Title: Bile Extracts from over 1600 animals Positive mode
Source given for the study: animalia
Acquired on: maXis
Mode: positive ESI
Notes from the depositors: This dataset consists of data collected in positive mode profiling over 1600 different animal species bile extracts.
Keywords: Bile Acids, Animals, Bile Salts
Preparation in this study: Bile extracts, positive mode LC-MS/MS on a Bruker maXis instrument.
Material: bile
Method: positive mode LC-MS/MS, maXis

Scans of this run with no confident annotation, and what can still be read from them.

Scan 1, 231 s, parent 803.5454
strong (>30%): 413.2638 414.2731
medium (5-30%): 110.0733 120.0787 129.1026 155.0811 301.1400 410.2083 411.2314
weak (<5%): 136.0770 201.0725 213.0900 [C14H13O2+] 217.0747 230.1223 240.1352 241.1106 245.0920 265.1255 328.1622 332.1154 414.1837 415.2683
Interpretation: Ion formula probably C48H76NaO8+. Confidence 0.57.

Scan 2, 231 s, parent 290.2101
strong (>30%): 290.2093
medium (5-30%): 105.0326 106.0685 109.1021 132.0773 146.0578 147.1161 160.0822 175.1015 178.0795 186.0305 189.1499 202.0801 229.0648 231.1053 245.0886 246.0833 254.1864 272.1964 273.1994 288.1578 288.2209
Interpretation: Ion formula probably C18H28NO2+.

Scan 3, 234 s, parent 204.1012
strong (>30%): 120.0442 [C7H6NO+ loss of C5H8O] 204.1011 [precursor]
medium (5-30%): 110.0538 121.0417 146.0626 159.0842 160.0850 186.0897 [C12H12NO+ loss of H2O] 189.0807 202.1390
weak (<5%): 109.1001 116.0491 141.0708 144.0267 144.0468 147.0804 158.0937 160.0548 161.0792 169.0783 170.9963 187.0783
Interpretation: Likely formula C12H13NO2 ([M+H]+, ion C12H14NO2+). Confidence 0.81.

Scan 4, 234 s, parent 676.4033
strong (>30%): 227.1408 326.2055
medium (5-30%): 102.0571 110.0695 [C5H8N3+] 120.0937 129.1026 [C6H13N2O+] 136.0739 181.0980 [C9H18KO+] 183.0763 185.0908 [C8H13N2O3+] 185.1575 193.1003 [C15H13+] 199.1460 [C15H19+] 201.1217 [C9H17N2O3+] 215.1403 227.0403 228.1437 270.1837 298.2150 327.2085 439.2904 440.3109
Interpretation: Ion formula probably C33H59KN5O7+. This ion alone may not settle the call. Confidence 0.70.

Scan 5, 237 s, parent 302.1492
strong (>30%): 256.1428 [C15H18N3O+ loss of CH2O2]
medium (5-30%): 219.0413 240.1149 254.0796 257.1487 268.9702
weak (<5%): 105.0735 107.0453 115.0443 137.1102 158.1027 159.0802 160.0668 170.1020 173.0398 203.1367 214.1443 240.0919 257.1133 258.1585 [C15H20N3O+ loss of CO2] 270.9785 287.0010
Interpretation: Likely formula C16H19N3O3 ([M+H]+, ion C16H20N3O3+). Confidence 0.80.

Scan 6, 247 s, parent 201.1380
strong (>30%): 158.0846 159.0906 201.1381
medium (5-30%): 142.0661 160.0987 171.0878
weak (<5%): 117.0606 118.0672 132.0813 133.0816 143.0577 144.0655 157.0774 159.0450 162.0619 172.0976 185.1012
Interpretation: Ion formula probably C13H17N2+. The call may need more than this one scan.

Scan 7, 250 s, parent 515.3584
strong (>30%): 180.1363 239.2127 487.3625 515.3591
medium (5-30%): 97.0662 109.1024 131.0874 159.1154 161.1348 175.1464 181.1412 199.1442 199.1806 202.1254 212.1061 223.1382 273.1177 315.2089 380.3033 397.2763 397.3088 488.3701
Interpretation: Mass differences fit CO to 487.3625.

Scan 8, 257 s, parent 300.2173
strong (>30%): 107.0492 [C7H7O+] 128.0694 [C6H10NO2+] 133.0639 [C9H9O+]
medium (5-30%): 100.0740 [C5H10NO+] 105.0700 [C8H9+] 108.0541 134.0689 142.0847 [C7H12NO2+] 143.0893 145.0655 [C10H9O+] 159.0812 175.1444 188.0903 [C8H14NO4+] 217.0967 235.1065 245.0946 247.0758 248.0773 254.2092 [C15H28NO2+ loss of CH2O2] 263.1019 264.1063 300.2172 [precursor]
Interpretation: Likely formula C16H29NO4 ([M+H]+, ion C16H30NO4+). Likely class: Carboxylic acids and derivatives. This scan alone may not settle the call. Confidence 0.92.
Candidates for C16H29NO4 [M+H]+, with the chance of each: 4-(2-ethylhexoxy)-4-oxo-2-pyrrolidin-1-ylbutanoic acid, CCCCC(CC)COC(=O)CC(C(=O)O)N1CCCC1, p=20% | CCCCC(CC)COC(=O)CCN1CCCC1C(=O)O (in silico), p=7% | something else, p=73%
